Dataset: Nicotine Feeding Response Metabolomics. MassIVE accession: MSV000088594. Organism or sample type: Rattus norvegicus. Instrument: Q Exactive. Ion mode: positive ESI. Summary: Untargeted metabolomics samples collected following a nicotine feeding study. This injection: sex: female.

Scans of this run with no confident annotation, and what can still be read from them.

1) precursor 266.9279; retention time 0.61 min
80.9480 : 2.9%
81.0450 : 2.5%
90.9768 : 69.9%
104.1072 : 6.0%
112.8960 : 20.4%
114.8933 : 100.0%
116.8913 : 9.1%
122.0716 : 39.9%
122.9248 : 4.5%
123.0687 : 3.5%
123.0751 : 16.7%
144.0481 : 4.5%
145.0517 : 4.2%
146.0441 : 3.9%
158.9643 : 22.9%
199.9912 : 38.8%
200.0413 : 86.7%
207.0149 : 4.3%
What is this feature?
Unassigned.

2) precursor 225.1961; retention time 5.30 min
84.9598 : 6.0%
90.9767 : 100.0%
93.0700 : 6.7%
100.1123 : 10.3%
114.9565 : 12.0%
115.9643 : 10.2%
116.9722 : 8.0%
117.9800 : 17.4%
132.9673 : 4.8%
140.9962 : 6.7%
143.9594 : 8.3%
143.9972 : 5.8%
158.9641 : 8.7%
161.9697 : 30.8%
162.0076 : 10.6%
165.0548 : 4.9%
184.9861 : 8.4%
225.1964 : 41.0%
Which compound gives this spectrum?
Tentative composition C13H25N2O+. The call may need more than this one scan. Much of the strong signal is not assigned to this ion.

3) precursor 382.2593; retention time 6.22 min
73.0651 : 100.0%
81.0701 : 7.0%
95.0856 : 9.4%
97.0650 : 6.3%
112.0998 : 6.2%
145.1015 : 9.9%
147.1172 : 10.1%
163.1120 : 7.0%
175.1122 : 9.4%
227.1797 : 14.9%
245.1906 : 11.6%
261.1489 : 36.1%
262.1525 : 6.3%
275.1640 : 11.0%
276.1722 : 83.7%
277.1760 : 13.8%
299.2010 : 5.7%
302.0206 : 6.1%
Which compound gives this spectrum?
Tentative composition C21H36NO5+. (p = 0.80)

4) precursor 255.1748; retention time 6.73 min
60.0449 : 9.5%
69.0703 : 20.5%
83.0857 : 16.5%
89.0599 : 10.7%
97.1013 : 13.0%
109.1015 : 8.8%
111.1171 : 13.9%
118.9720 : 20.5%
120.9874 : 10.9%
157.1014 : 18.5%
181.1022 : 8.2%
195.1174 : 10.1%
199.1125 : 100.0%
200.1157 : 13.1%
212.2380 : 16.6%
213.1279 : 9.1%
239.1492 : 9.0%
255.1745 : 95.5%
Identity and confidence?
Neutral losses: C4H8 to 199.1125. C18H23O+; most likely C18H22O as [M+H]+. No structure assigned. (p = 0.74)

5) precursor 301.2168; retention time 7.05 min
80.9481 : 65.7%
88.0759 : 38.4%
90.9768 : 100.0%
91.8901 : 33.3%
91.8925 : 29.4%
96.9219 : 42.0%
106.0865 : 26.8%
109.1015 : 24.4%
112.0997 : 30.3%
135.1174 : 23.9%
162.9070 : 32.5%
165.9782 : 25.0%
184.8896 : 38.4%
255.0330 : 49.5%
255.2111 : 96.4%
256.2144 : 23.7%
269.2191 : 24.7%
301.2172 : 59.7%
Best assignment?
Neutral losses: CH2O2 to 255.2111. Fragments with one fitting formula: 135.1174 C10H15+, 109.1015 C8H13+, 88.0759 C4H10NO+.

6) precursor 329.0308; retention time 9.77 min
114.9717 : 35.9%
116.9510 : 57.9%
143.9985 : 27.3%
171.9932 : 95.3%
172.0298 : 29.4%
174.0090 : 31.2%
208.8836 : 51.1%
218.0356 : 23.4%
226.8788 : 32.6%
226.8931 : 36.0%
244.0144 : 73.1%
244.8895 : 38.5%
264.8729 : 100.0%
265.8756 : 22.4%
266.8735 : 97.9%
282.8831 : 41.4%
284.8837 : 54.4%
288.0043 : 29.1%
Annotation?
Likely inorganic or metal-containing ion. (p = 0.80)

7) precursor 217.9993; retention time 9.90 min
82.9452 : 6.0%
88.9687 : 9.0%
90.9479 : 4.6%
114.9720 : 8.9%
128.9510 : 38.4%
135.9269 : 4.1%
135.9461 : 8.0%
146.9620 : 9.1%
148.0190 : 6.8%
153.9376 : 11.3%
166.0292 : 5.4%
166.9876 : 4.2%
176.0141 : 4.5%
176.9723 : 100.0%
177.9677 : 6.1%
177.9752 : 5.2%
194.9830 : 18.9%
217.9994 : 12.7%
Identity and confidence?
Likely inorganic or metal-containing ion. (p = 0.80)

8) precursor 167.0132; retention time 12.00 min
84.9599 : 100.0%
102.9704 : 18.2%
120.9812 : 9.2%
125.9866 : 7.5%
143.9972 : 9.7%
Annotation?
Likely inorganic or metal-containing ion. (p = 0.80)
